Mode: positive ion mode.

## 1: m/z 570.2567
{"moz": [219.1014, 220.1047, 181.0495, 189.0910, 201.0911, 179.0702, 159.0805], "h": [1000, 157, 100, 95, 34, 22, 20], "assignment": ["C13H15O3+", "", "C9H9O4+", "C12H13O2+", "", "", ""]}
Annotation?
[M+NH4]+ of C27H36O12; a weak lead is 5'-Methoxyisolariciresinol 3alpha-O-beta-glucopyranoside, COc1cc2c(cc1O)C(c1cc(OC)c(O)c(OC)c1)C(COC1OC(CO)C(O)C(O)C1O)C(CO)C2 or something close to it. Retention 136 s.
Possible structures for C27H36O12 [M+NH4]+ (probability): 5'-Methoxyisolariciresinol 3alpha-O-beta-glucopyranoside, COc1cc2c(cc1O)C(c1cc(OC)c(O)c(OC)c1)C(COC1OC(CO)C(O)C(O)C1O)C(CO)C2 (18%) | Lyoniside, COc1cc(C2c3c(cc(OC)c(O)c3OC)CC(CO)C2COC2OCC(O)C(O)C2O)cc(OC)c1O (13%) | something else (69%)

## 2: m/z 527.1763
{"moz": [181.0495, 185.0808, 182.0528, 151.0389, 199.0601, 153.0546, 325.0911, 155.0702, 140.0468, 81.0335, 109.0283], "h": [1000, 143, 107, 70, 62, 54, 51, 40, 32, 29, 22], "assignment": ["C9H9O4+", "C9H13O4+", "", "C8H7O3+", "C9H11O5+", "C8H9O3+", "C15H17O8+", "C8H11O3+", "", "", ""]}
Which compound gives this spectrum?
[M+H]+ of C24H30O13; a weak lead is COc1cc(C(=O)OCC2OC(Oc3cc(OC)c(OC)c(OC)c3)C(O)C(O)C2O)cc(OC)c1O or something close to it. Retention 140 s.
Possible structures for C24H30O13 [M+H]+ (probability): COc1cc(C(=O)OCC2OC(Oc3cc(OC)c(OC)c(OC)c3)C(O)C(O)C2O)cc(OC)c1O (12%) | COc1cc(OC)c(OC2OC(COC(=O)c3cc(OC)c(O)c(OC)c3)C(O)C(O)C2O)c(OC)c1 (in silico) (4%) | something else (84%)

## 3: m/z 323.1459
{"moz": [323.1457, 305.1349, 126.0913, 181.0494, 99.0450, 95.0489, 306.1381, 83.0863, 153.0930, 109.0659, 135.0805, 123.0803, 182.0837, 125.0961, 97.0647, 307.1552, 95.0854, 164.0728, 111.0802, 125.0596, 165.0912, 127.0752], "h": [1000, 159, 128, 105, 37, 34, 33, 31, 28, 26, 23, 22, 22, 19, 19, 18, 18, 17, 17, 16, 16, 16], "assignment": ["C15H24NaO6+ (precursor)", "C15H22NaO5+ (loss of H2O)", "", "C9H9O4+ (loss of C6H15NaO2)", "C5H7O2+", "C6H7O+", "", "C6H11+", "", "C7H9O+", "", "", "", "", "C6H9O+", "", "C7H11+", "", "C7H11O+", "C7H9O2+ (loss of C8H15NaO4)", "C10H13O2+ (loss of C5H11NaO4)", "C7H11O2+ (loss of C8H13NaO4)"]}
What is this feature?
Best ion formula, uncertain: C15H24NaO6+. A better scan would help confirm this. Retention 140 s.

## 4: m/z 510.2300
{"moz": [295.1317, 151.0389, 277.1213, 253.0859, 181.0497, 313.1416, 211.0754, 237.0910, 85.0285, 153.1277, 296.1346, 107.0490, 167.0723, 253.1246, 137.0612, 312.1353, 133.0662, 127.0403, 278.1291, 249.0942, 238.0974, 235.0787], "h": [1000, 824, 823, 474, 422, 419, 369, 350, 329, 241, 237, 183, 165, 153, 152, 146, 144, 137, 134, 131, 128, 119], "assignment": ["", "C8H7O3+", "C19H17O2+", "C16H13O3+", "C9H9O4+", "C19H21O4+ (loss of C6H15NO6)", "C14H11O2+", "C16H13O2+", "C4H5O2+", "C10H17O+", "", "C7H7O+", "", "", "", "", "", "", "", "", "", ""]}
Best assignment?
Ion C25H36NO10+, likely [M+NH4]+ of C25H32O10; structure open. Retention 141 s.

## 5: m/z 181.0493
{"moz": [181.0494, 171.0650, 113.9636, 65.0388, 85.0283, 142.0261, 110.0362, 125.0597, 95.0490, 97.0646, 131.9742, 111.0442, 67.0545, 151.0695, 123.0440, 82.0413, 159.9691, 138.0313, 141.9586, 69.0337, 153.0544, 172.0685], "h": [1000, 151, 87, 74, 60, 47, 45, 43, 40, 38, 35, 31, 31, 26, 26, 26, 25, 24, 21, 20, 19, 18], "assignment": ["C9H9O4+ (precursor)", "", "", "C5H5+ (loss of C4H4O4)", "C4H5O2+ (loss of C5H4O2)", "", "", "C7H9O2+ (loss of C2O2)", "C6H7O+ (loss of C3H2O3)", "C6H9O+ (loss of C3O3)", "", "C6H7O2+ (loss of C3H2O2)", "C5H7+ (loss of C4H2O4)", "", "C7H7O2+ (loss of C2H2O2)", "", "", "", "", "C4H5O+ (loss of C5H4O3)", "C8H9O3+ (loss of CO)", ""]}
What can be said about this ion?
Tentatively Syringic acid, COc1cc(C(=O)O)cc(OC)c1O (C9H10O5, [M+H-H2O]+). Retention 146 s.
Possible structures for C9H10O5 [M+H-H2O]+ (probability): Syringic acid, COc1cc(C(=O)O)cc(OC)c1O (55%) | 3-Hydroxy-4,5-dimethoxybenzoic acid, COc1cc(C(=O)O)cc(O)c1OC (5%) | something else (40%)

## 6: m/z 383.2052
{"moz": [383.2043, 365.1997, 99.0439, 251.1250, 123.0435, 181.0496, 109.0648, 95.0489, 163.0752, 165.0927, 123.0806, 135.0804, 131.0491, 167.0717, 125.0592, 183.1013, 97.0646, 151.0749, 153.0928, 93.0707, 249.1501, 107.0864], "h": [1000, 105, 88, 77, 61, 56, 55, 41, 35, 35, 34, 34, 32, 32, 31, 29, 29, 28, 27, 26, 26, 26], "assignment": ["C18H32NaO7+ (precursor)", "", "C5H7O2+", "C12H20NaO4+ (loss of C6H12O3)", "C7H7O2+", "C9H9O4+", "C7H9O+", "C6H7O+", "C10H11O2+", "", "", "", "C9H7O+", "", "C7H9O2+", "C10H15O3+", "C6H9O+", "C9H11O2+", "", "C7H9+", "C15H21O3+ (loss of C3H11NaO4)", "C8H11+"]}
Identity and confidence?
Best ion formula, uncertain: C18H32NaO7+. Retention 148 s.

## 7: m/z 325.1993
{"moz": [137.0597, 163.0751, 133.0648, 325.1968, 151.0752, 295.1316, 131.0491, 135.0804, 145.0647, 121.0648, 181.0494, 263.1058, 175.0752, 103.0541, 164.0700, 147.0804, 235.1114, 189.0910, 105.0699, 203.1066, 109.0648, 157.0645], "h": [1000, 734, 384, 219, 160, 141, 126, 90, 69, 69, 59, 56, 41, 39, 32, 30, 30, 28, 28, 27, 26, 26], "assignment": ["C8H9O2+ (loss of C10H20O3)", "C10H11O2+ (loss of C8H18O3)", "C9H9O+ (loss of C9H20O4)", "C18H29O5+ (precursor)", "C9H11O2+ (loss of C9H18O3)", "", "C9H7O+ (loss of C9H22O4)", "", "C10H9O+ (loss of C8H20O4)", "C8H9O+", "C9H9O4+ (loss of C9H20O)", "", "C11H11O2+ (loss of C7H18O3)", "", "", "", "", "", "", "", "", ""]}
Identity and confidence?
Ion C18H29O5+, likely [M+H]+ of C18H28O5; structure open. A better scan would help confirm this. Retention 150 s.

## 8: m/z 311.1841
{"moz": [151.0389, 125.0960, 99.0439, 209.1169, 125.0597, 311.1872, 109.0647, 123.0804, 165.0909, 225.0911, 107.0854, 275.1681, 95.0853, 69.0337, 127.1117, 93.0697, 153.0928, 95.0490, 135.0805, 127.0753, 71.0492, 109.1011], "h": [1000, 346, 242, 224, 215, 187, 175, 172, 162, 157, 133, 131, 123, 120, 116, 116, 115, 114, 108, 107, 101, 99], "assignment": ["C8H7O3+ (loss of C9H20O2)", "", "C5H7O2+", "C12H17O3+ (loss of C5H10O2)", "C7H9O2+ (loss of C10H18O3)", "C17H27O5+ (precursor)", "C7H9O+", "", "C10H13O2+ (loss of C7H14O3)", "", "C8H11+", "", "C7H11+", "C4H5O+", "C8H15O+ (loss of C9H12O4)", "C7H9+", "", "C6H7O+", "", "C7H11O2+ (loss of C10H16O3)", "C4H7O+", "C8H13+"]}
Annotation?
Best ion formula, uncertain: C17H27O5+. Retention 153 s.

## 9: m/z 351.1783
{"moz": [351.1773, 99.0439, 123.0804, 333.1721, 109.0659, 293.1398, 335.1887, 125.0961, 125.0596, 95.0490, 181.0493, 167.0699, 59.0496, 149.0981, 93.0707, 95.0853, 135.0804, 107.0854, 81.0700, 85.0647, 137.0966, 333.2098], "h": [1000, 64, 38, 35, 34, 33, 32, 29, 28, 27, 26, 25, 24, 24, 23, 23, 23, 22, 22, 21, 21, 21], "assignment": ["C17H28NaO6+ (precursor)", "C5H7O2+", "", "", "C7H9O+", "", "", "", "C7H9O2+", "C6H7O+", "C9H9O4+ (loss of C8H19NaO2)", "C9H11O3+ (loss of C8H17NaO3)", "C3H7O+", "", "C7H9+", "C7H11+", "", "C8H11+", "C6H9+", "C5H9O+", "C9H13O+", ""]}
What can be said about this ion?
Ion C17H28NaO6+, likely [M+Na]+ of C17H28O6; structure open. A better scan would help confirm this. Retention 153 s.

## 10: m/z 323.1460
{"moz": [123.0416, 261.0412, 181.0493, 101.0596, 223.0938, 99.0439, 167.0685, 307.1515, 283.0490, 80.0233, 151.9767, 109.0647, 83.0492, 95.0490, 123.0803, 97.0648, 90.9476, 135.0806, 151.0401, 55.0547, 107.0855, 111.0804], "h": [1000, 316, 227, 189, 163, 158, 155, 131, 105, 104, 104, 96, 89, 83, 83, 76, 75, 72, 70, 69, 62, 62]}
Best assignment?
Small ions: 107.0855 C8H11+, 80.0233 C3H2N3+, 55.0547 C4H7+. Formula: undetermined. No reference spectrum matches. Retention 156 s.

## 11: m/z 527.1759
{"moz": [181.0494, 185.0807, 182.0528, 199.0600, 153.0544, 325.0909, 155.0702, 140.0467, 81.0335], "h": [1000, 157, 111, 67, 62, 48, 45, 28, 25], "assignment": ["C9H9O4+", "C9H13O4+", "", "C9H11O5+", "C8H9O3+", "C15H17O8+", "C8H11O3+", "", ""]}
What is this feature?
[M+H]+ of C24H30O13; a weak lead is COc1cc(C(=O)OCC2OC(Oc3cc(OC)c(OC)c(OC)c3)C(O)C(O)C2O)cc(OC)c1O or something close to it. Likely class: Tannins. Retention 158 s.
Possible structures for C24H30O13 [M+H]+ (probability): COc1cc(C(=O)OCC2OC(Oc3cc(OC)c(OC)c(OC)c3)C(O)C(O)C2O)cc(OC)c1O (12%) | COc1cc(OC)c(OC2OC(COC(=O)c3cc(OC)c(O)c(OC)c3)C(O)C(O)C2O)c(OC)c1 (in silico) (4%) | something else (84%)

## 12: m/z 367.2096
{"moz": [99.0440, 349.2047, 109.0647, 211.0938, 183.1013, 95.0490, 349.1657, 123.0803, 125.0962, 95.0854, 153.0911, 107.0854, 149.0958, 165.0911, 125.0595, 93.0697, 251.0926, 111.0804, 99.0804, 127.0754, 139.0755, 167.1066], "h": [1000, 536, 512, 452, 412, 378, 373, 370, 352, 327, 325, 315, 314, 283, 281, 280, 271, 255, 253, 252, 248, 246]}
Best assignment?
Small ions: 107.0854 C8H11+, 95.0854 C7H11+, 93.0697 C7H9+. Formula: undetermined. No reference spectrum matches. Retention 158 s.

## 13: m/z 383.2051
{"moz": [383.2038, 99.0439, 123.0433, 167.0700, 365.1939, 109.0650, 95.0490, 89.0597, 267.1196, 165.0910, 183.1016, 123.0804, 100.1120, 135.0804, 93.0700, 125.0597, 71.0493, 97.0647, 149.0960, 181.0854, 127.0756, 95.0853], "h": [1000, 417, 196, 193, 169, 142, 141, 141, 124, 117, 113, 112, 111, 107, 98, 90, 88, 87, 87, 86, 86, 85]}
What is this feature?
Neutral losses: H2O to 365.1939. Small ions: 100.1120 C6H14N+, 95.0853 C7H11+, 93.0700 C7H9+, 89.0597 C4H9O2+. Possible markers: 89.0597 (polyethylene glycol unit). Ranked ion formulas (unconfirmed): C14H32N4O6P+, score 0.18. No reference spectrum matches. Retention 159 s.

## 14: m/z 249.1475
{"moz": [164.1433, 87.0440, 249.1512, 159.0802, 226.9540, 187.0753, 131.0856, 133.1012, 191.1067, 93.0698, 123.0803, 169.1222, 189.1273, 111.0804, 109.0648, 99.0439, 135.0807, 161.0959, 231.1415, 189.0936, 107.0854, 203.9414], "h": [1000, 490, 288, 238, 171, 160, 158, 154, 143, 135, 134, 134, 123, 114, 113, 110, 110, 108, 106, 106, 102, 99], "assignment": ["", "C4H7O2+ (loss of C11H14O)", "C15H21O3+ (precursor)", "C11H11O+ (loss of C4H10O2)", "", "C12H11O2+ (loss of C3H10O)", "C10H11+ (loss of C5H10O3)", "C10H13+ (loss of C5H8O3)", "C12H15O2+ (loss of C3H6O)", "C7H9+ (loss of C8H12O3)", "", "C10H17O2+ (loss of C5H4O)", "C13H17O+ (loss of C2H4O2)", "C7H11O+ (loss of C8H10O2)", "C7H9O+ (loss of C8H12O2)", "C5H7O2+ (loss of C10H14O)", "", "C11H13O+ (loss of C4H8O2)", "", "", "C8H11+ (loss of C7H10O3)", ""]}
Which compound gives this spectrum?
Ion C15H21O3+, likely [M+H]+ of C15H20O3; structure open. Retention 160 s.

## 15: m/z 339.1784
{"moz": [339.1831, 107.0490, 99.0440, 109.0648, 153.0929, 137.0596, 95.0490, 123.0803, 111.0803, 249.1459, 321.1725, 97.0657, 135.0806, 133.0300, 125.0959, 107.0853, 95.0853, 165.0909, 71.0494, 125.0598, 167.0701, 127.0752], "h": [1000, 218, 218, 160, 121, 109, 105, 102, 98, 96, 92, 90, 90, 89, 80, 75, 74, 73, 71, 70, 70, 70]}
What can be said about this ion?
Small ions: 107.0853 C8H11+, 97.0657 C6H9O+, 95.0853 C7H11+. Formula: undetermined. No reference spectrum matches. Retention 161 s.

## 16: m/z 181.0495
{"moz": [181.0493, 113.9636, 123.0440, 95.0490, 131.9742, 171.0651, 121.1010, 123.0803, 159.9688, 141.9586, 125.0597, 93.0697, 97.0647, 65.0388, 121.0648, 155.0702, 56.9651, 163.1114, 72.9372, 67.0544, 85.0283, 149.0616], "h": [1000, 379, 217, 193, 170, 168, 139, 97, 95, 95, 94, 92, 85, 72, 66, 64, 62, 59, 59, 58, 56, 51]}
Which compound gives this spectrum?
Ion formula C9H9O4+; adduct and structure open. Retention 162 s.

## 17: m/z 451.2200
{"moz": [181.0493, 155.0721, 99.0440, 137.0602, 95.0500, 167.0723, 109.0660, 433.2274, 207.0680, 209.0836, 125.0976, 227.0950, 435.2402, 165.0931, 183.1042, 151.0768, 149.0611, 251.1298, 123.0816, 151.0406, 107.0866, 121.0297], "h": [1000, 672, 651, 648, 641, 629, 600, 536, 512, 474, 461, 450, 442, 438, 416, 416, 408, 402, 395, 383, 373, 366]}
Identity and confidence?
Small ions: 109.0660 C7H9O+, 107.0866 C8H11+, 95.0500 C6H7O+. Formula: undetermined. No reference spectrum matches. Retention 168 s.

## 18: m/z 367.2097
{"moz": [367.2093, 349.1985, 99.0438, 109.0646, 123.0803, 149.0960, 183.1013, 125.0962, 165.0909, 223.1360, 135.0804, 153.0910, 350.2016, 95.0489, 125.0596, 111.0816, 139.0753, 331.1953, 107.0855, 127.0755, 167.1090, 101.0597], "h": [1000, 134, 80, 44, 39, 35, 34, 32, 31, 31, 30, 29, 29, 28, 28, 27, 26, 26, 26, 25, 25, 25], "assignment": ["C18H32NaO6+ (precursor)", "C18H30NaO5+ (loss of H2O)", "C5H7O2+", "C7H9O+", "", "C10H13O+", "C10H15O3+ (loss of C8H17NaO3)", "", "C10H13O2+", "", "", "C9H13O2+", "", "C6H7O+", "C7H9O2+", "C7H11O+", "C8H11O2+", "", "C8H11+", "C7H11O2+", "", "C5H9O2+"]}
Identity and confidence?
Best ion formula, uncertain: C18H32NaO6+. Retention 169 s.

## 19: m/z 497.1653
{"moz": [151.0388, 185.0807, 169.0493, 152.0422, 295.0799, 153.0544, 125.0597, 81.0335, 275.0905, 109.0283, 85.0283, 97.0283, 313.0906, 111.0439], "h": [1000, 163, 145, 96, 65, 59, 51, 34, 28, 27, 24, 21, 21, 21], "assignment": ["C8H7O3+", "C9H13O4+", "C8H9O4+", "", "C14H15O7+", "C8H9O3+", "C7H9O2+", "", "", "", "", "", "", ""]}
What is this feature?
[M+H]+ of C23H28O12; a weak lead is COc1cc(C(=O)OCC2OC(Oc3cc(OC)c(OC)c(OC)c3)C(O)C(O)C2O)ccc1O or something close to it. Retention 171 s.
Possible structures for C23H28O12 [M+H]+ (probability): COc1cc(C(=O)OCC2OC(Oc3cc(OC)c(OC)c(OC)c3)C(O)C(O)C2O)ccc1O (42%) | something else (58%)

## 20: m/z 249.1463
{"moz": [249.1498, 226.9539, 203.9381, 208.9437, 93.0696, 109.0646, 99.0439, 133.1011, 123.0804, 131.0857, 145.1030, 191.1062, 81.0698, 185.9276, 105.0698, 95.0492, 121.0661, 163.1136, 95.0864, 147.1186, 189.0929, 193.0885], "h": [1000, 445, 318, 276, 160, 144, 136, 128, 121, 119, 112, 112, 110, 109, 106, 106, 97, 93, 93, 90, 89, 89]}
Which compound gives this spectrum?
Ion formula C15H21O3+; adduct and structure open. Retention 177 s.

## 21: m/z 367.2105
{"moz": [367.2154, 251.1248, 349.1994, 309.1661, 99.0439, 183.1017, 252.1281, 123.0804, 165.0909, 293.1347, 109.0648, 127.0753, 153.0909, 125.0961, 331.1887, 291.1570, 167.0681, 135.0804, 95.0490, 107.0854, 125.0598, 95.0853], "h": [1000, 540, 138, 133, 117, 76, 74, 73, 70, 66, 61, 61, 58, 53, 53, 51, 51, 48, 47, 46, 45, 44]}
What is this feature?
Likely magnesium adduct ion: MgC16H36O5Cl+. Retention 179 s.

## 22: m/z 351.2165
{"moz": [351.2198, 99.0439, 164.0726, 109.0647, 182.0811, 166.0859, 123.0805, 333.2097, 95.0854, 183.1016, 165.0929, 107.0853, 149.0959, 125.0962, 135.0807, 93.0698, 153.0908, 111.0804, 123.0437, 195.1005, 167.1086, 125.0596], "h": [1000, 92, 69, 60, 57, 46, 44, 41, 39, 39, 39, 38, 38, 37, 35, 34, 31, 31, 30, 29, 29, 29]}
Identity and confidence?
Small ions: 107.0853 C8H11+, 95.0854 C7H11+, 93.0698 C7H9+. Formula: undetermined. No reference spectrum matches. Retention 185 s.

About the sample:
Organism or sample type: Homo sapiens
Instrument: Q Exactive
Preparation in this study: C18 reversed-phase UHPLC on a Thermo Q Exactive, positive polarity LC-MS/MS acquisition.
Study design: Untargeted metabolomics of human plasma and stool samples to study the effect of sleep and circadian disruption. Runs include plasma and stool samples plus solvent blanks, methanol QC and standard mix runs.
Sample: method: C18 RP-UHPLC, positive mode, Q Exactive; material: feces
Study: ONR HumanStudy
